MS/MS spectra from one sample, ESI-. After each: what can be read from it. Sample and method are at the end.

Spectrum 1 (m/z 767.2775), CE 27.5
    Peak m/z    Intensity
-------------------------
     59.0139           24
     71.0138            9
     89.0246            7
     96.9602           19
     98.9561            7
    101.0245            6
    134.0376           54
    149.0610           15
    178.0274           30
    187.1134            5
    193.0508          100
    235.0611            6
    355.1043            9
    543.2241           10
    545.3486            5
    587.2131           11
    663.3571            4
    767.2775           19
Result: By mass alone: 89.0246 C3H5O3-, 71.0138 C3H3O2-, 59.0139 C2H3O2-. Formula: undetermined. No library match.

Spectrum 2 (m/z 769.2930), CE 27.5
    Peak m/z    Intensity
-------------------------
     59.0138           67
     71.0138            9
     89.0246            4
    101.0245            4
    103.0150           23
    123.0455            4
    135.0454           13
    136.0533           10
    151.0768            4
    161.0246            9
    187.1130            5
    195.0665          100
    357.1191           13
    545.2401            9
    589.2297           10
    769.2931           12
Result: Ion formula probably C36H49O18-. (p = 0.63).

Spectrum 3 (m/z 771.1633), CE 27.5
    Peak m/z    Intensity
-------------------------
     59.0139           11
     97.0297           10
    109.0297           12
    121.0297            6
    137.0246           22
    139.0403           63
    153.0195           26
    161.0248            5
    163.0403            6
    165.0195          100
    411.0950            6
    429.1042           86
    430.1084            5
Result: By mass alone: 139.0403 C7H7O3-, 109.0297 C6H5O2-, 59.0139 C2H3O2-. Formula: undetermined. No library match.

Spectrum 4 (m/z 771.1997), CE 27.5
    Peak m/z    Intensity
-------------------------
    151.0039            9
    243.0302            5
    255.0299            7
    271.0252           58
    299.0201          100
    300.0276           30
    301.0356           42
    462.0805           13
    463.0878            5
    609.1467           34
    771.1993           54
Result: Precursor loses C6H10O5 to 609.1467. [M-H]- of C33H40O21; a weak lead is Quercetin 3-galactoside-7-neohesperidoside, CC1OC(OC2C(Oc3cc(O)c4c(=O)c(OC5OC(CO)C(O)C(O)C5O)c(-c5ccc(O)c(O)c5)oc4c3)OC(CO)C(O)C2O)C(O)C(O)C1O or something close to it. Class: Flavonoids. (p = 0.53).
Ranked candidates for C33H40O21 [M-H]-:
- CC1OC(Oc2c(-c3ccc(O)c(O)c3)oc3cc(OC4OC(CO)C(O)C(O)C4O)cc(O)c3c2=O)C(OC2OC(CO)C(O)C(O)C2O)C(O)C1O, p=20%
- CC1OC(OC2C(Oc3c(-c4ccc(O)c(O)c4)oc4cc(OC5OC(CO)C(O)C(O)C5O)cc(O)c4c3=O)OC(CO)C(O)C2O)C(O)C(O)C1O, p=15%
- Quercetin 3-galactoside-7-neohesperidoside, CC1OC(OC2C(Oc3cc(O)c4c(=O)c(OC5OC(CO)C(O)C(O)C5O)c(-c5ccc(O)c(O)c5)oc4c3)OC(CO)C(O)C2O)C(O)C(O)C1O, p=13%
- quercetin 3-rutinoside-7-galactoside, CC1OC(OCC2OC(Oc3c(-c4ccc(O)c(O)c4)oc4cc(OC5OC(CO)C(O)C(O)C5O)cc(O)c4c3=O)C(O)C(O)C2O)C(O)C(O)C1O, p=12%
- other, p=40%

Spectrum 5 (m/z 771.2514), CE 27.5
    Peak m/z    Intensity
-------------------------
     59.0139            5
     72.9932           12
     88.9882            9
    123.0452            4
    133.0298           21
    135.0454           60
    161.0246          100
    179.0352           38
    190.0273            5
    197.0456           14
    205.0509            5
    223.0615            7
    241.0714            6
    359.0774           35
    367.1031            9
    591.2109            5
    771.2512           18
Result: Likely formula C38H44O17 ([M-H]-, ion C38H43O17-). (p = 0.89).

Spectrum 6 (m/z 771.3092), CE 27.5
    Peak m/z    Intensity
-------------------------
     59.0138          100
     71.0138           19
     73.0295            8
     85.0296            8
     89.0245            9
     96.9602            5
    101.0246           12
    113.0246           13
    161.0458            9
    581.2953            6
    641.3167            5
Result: Ion formula probably C36H51O18-. (p = 0.78).

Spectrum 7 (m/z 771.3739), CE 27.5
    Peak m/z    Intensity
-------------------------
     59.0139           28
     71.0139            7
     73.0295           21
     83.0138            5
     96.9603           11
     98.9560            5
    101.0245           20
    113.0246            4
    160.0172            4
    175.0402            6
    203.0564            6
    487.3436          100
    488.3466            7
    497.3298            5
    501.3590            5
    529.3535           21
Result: By mass alone: 101.0245 C4H5O3-, 73.0295 C3H5O2-, 59.0139 C2H3O2-. Formula: undetermined. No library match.

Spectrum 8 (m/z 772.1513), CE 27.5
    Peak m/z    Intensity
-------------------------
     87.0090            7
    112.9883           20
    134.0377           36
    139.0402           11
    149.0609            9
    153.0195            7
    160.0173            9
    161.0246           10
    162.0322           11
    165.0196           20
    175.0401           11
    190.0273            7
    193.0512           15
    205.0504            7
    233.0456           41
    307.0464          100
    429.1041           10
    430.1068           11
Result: By mass alone: 139.0402 C7H7O3-, 87.0090 C3H3O3-. Formula: undetermined. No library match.

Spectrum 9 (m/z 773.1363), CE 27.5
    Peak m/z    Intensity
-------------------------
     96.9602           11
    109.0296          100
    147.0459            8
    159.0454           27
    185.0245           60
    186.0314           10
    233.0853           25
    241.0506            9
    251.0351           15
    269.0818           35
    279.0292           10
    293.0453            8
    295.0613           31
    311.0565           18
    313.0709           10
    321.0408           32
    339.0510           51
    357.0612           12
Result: Likely formula C38H30O18 ([M-H]-, ion C38H29O18-). (p = 0.76).

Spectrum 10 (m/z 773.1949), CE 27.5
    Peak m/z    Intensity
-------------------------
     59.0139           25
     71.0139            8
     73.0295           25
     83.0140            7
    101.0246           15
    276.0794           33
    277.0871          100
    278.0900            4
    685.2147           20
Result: By mass alone: 101.0246 C4H5O3-, 73.0295 C3H5O2-, 59.0139 C2H3O2-. Formula: undetermined. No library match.

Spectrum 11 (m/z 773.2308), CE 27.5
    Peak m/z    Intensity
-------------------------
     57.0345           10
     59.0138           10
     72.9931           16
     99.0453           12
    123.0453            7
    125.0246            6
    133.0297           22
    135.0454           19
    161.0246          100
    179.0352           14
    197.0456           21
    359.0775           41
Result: By mass alone: 99.0453 C5H7O2-, 72.9931 C2HO3-, 57.0345 C3H5O-. Formula: undetermined. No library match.

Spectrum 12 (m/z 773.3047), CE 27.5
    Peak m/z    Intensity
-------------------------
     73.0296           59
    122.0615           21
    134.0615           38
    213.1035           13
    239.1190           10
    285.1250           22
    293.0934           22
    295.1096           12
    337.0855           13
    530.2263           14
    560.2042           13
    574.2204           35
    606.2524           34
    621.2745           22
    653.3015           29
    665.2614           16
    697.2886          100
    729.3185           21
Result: By mass alone: 122.0615 C7H8NO-, 73.0296 C3H5O2-. Formula: undetermined. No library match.

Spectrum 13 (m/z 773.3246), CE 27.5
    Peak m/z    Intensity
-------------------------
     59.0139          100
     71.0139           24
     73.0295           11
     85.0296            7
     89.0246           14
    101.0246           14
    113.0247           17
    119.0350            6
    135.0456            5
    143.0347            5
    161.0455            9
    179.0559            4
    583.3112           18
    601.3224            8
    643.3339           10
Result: Likely formula C35H52O16 ([M+HCOO]-, ion C36H53O18-). Class: Steroids and steroid derivatives. (p = 0.75).

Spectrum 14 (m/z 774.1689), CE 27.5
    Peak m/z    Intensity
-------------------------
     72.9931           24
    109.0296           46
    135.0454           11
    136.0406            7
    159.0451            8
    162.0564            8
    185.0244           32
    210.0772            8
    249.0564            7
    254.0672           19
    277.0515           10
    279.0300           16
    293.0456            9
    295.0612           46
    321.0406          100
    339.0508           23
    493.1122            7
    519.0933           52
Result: Likely formula C38H33NO17 ([M-H]-, ion C38H32NO17-). (p = 0.75).

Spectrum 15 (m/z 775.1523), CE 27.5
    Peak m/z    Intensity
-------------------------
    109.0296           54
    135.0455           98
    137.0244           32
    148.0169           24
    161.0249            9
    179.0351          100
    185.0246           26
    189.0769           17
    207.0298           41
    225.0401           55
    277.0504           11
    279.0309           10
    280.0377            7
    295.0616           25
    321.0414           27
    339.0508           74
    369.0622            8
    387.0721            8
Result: Ion formula probably C38H31O18-. (p = 0.90).

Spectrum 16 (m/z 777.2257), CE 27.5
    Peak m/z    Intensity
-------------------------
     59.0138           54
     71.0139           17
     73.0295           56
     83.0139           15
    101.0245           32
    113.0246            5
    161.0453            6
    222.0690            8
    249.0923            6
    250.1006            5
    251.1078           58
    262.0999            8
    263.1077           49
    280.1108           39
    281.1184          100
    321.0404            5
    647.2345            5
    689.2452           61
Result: By mass alone: 101.0245 C4H5O3-, 73.0295 C3H5O2-, 59.0138 C2H3O2-. Formula: undetermined. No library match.

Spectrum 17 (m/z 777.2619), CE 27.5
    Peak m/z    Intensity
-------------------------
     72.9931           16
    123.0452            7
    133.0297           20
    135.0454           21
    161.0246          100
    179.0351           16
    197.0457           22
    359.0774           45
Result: By mass alone: 123.0452 C7H7O2-, 72.9931 C2HO3-. Formula: undetermined. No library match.

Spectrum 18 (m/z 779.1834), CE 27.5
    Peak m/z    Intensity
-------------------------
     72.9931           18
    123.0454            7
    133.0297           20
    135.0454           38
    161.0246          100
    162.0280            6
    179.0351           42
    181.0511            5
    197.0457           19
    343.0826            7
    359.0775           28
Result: Likely formula C38H36O18 ([M-H]-, ion C38H35O18-). (p = 0.84).

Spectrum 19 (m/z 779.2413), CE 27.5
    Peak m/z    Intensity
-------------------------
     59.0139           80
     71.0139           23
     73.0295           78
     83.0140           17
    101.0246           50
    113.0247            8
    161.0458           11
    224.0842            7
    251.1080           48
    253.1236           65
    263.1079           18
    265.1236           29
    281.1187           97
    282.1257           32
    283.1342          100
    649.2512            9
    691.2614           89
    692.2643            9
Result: By mass alone: 101.0246 C4H5O3-, 73.0295 C3H5O2-, 59.0139 C2H3O2-. Formula: undetermined. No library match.

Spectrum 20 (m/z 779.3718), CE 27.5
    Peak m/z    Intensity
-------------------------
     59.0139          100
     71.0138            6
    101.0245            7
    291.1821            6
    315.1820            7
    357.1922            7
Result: Ion formula probably C36H59O18-. (p = 0.64).

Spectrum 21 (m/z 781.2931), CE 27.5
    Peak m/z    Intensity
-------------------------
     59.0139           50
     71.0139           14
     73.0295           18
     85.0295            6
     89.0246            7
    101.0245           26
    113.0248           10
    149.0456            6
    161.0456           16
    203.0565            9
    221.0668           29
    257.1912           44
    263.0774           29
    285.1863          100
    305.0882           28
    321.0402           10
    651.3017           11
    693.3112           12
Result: Ion formula probably C37H49O18-. (p = 0.81).

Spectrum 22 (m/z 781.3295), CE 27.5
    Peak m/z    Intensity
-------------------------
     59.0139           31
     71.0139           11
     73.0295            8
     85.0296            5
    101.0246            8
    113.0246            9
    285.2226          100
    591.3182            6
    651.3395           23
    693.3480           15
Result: Ion formula probably C38H53O17-. (p = 0.78).

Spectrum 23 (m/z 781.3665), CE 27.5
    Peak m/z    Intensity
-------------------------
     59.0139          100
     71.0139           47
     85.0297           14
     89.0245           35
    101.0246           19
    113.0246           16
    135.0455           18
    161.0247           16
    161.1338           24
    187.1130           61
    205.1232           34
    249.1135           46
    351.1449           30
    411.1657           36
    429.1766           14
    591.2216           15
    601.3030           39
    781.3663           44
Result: Precursor loses C6H12O6 to 601.3030. By mass alone: 89.0245 C3H5O3-, 71.0139 C3H3O2-, 59.0139 C2H3O2-. Commonly read as 89.0245 (lactate), though other structures fit. Formula: undetermined. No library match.

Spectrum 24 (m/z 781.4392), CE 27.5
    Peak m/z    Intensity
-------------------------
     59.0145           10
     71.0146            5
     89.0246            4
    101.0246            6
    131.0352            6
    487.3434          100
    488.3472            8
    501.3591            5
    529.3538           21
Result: Ion formula probably C41H65O14-. (p = 0.76).

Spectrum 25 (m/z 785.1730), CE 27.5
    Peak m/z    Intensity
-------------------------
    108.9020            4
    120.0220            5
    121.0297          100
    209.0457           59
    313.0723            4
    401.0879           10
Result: Tentatively O=C(O)c1ccc(C(=O)OCCOC(=O)c2ccc(C(=O)OCCOC(=O)c3ccc(C(=O)OCCOC(=O)c4ccc(C(=O)OCCO)cc4)cc3)cc2)cc1 (C40H34O17, [M-H]-). (p = 0.67).
Ranked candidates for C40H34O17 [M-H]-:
- O=C(O)c1ccc(C(=O)OCCOC(=O)c2ccc(C(=O)OCCOC(=O)c3ccc(C(=O)OCCOC(=O)c4ccc(C(=O)OCCO)cc4)cc3)cc2)cc1, p=67%
- other, p=33%
